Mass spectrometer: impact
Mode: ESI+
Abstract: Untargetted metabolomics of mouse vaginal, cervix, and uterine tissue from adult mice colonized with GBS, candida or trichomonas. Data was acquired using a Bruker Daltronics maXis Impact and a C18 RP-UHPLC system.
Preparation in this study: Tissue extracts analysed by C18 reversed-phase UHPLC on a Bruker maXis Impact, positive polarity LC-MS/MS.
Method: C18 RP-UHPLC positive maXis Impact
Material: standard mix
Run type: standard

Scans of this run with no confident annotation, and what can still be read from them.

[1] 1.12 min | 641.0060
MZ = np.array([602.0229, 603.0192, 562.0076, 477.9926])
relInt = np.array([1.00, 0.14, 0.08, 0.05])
Likely inorganic or metal-containing ion. This scan alone may not settle the call. Estimated probability 0.62.

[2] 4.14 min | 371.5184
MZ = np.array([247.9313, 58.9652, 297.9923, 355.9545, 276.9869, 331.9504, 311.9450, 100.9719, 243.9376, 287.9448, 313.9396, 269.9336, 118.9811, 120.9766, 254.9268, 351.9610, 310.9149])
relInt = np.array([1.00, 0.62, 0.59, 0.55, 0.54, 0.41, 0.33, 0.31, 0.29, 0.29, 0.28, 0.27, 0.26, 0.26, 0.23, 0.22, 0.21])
Likely inorganic or metal-containing ion. This scan alone may not settle the call. Estimated probability 0.76.

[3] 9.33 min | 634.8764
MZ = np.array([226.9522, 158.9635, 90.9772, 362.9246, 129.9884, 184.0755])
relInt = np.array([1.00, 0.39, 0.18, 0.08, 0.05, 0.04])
Likely inorganic or metal-containing ion. Estimated probability 0.80.

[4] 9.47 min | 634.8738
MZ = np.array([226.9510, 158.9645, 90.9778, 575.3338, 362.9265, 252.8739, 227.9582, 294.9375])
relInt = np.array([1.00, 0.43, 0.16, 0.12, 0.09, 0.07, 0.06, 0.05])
Likely inorganic or metal-containing ion. Estimated probability 0.80.

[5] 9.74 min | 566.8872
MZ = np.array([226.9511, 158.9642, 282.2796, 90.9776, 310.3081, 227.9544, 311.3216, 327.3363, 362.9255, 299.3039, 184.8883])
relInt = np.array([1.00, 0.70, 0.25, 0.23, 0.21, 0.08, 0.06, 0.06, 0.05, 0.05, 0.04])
Likely inorganic or metal-containing ion. Estimated probability 0.80.

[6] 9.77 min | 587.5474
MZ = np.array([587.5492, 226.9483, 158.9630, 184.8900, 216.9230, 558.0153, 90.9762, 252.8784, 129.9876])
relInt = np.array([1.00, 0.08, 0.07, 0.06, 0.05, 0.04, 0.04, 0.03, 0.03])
Likely inorganic or metal-containing ion. Estimated probability 0.80.

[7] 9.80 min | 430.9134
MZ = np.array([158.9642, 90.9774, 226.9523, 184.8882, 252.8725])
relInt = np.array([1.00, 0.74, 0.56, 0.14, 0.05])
Likely inorganic or metal-containing ion. Estimated probability 0.80.

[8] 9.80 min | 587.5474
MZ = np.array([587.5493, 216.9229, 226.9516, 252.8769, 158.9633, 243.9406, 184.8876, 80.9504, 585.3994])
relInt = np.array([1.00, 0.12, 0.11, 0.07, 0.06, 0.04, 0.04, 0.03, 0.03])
Likely inorganic or metal-containing ion. Estimated probability 0.80.

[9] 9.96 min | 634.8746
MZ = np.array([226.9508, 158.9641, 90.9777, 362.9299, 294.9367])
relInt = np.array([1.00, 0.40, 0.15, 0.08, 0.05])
Likely inorganic or metal-containing ion. Estimated probability 0.80.

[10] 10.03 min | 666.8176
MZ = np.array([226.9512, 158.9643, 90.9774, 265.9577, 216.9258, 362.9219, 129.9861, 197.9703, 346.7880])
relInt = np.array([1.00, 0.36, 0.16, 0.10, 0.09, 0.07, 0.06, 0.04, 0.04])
Likely inorganic or metal-containing ion. Estimated probability 0.80.

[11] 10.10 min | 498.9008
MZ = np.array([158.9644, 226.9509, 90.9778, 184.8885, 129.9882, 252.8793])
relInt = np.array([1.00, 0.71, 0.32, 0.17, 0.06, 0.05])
Likely salt cluster ion: C7H3O10F6Na6+. Estimated probability 0.96.

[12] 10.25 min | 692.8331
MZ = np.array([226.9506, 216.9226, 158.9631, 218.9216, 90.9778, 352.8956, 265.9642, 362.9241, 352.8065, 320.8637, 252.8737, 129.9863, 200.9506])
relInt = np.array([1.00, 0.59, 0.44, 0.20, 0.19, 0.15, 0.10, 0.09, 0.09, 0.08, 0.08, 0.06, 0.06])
Likely inorganic or metal-containing ion. Estimated probability 0.80.

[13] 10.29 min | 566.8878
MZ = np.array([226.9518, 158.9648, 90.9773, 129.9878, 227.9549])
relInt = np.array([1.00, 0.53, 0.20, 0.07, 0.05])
Likely inorganic or metal-containing ion. Estimated probability 0.80.

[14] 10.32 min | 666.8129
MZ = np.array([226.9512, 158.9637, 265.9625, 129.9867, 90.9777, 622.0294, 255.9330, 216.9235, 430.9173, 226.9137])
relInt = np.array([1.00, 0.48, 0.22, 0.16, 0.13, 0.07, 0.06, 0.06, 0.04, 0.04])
Likely inorganic or metal-containing ion. Estimated probability 0.80.

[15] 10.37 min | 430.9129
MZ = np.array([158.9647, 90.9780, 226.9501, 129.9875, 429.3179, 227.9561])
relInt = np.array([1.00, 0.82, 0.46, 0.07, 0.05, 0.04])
Likely inorganic or metal-containing ion. Estimated probability 0.80.

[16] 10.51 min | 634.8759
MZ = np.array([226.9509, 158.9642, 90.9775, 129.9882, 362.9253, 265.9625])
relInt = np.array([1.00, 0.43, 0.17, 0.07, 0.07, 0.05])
Likely inorganic or metal-containing ion. Estimated probability 0.80.

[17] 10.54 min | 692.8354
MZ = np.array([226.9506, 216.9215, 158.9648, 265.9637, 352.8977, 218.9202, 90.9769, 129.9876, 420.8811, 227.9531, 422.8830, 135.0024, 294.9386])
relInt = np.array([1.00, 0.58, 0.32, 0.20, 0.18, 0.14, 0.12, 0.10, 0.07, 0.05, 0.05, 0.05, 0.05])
Likely inorganic or metal-containing ion. Estimated probability 0.80.

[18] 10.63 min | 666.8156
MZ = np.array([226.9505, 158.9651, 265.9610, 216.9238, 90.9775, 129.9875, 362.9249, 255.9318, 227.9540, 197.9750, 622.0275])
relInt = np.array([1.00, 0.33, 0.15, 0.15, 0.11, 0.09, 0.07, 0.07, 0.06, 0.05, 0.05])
Likely inorganic or metal-containing ion. Estimated probability 0.80.

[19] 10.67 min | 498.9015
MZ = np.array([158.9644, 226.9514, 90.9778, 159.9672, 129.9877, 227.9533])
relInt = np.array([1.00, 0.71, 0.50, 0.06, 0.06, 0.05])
Likely salt cluster ion: C7H3O10F6Na6+. Estimated probability 0.96.

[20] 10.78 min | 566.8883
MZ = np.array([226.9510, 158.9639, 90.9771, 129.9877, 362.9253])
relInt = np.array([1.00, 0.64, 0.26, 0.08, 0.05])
Likely inorganic or metal-containing ion. Estimated probability 0.80.

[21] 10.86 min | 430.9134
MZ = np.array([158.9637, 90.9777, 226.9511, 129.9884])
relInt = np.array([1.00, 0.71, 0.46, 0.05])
Likely inorganic or metal-containing ion. Estimated probability 0.80.

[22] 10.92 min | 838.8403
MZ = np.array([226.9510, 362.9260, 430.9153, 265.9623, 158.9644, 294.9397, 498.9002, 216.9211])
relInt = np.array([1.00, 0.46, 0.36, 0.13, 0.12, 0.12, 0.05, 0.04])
Likely salt cluster ion: C12H8O20F6Na11+. Estimated probability 0.89.
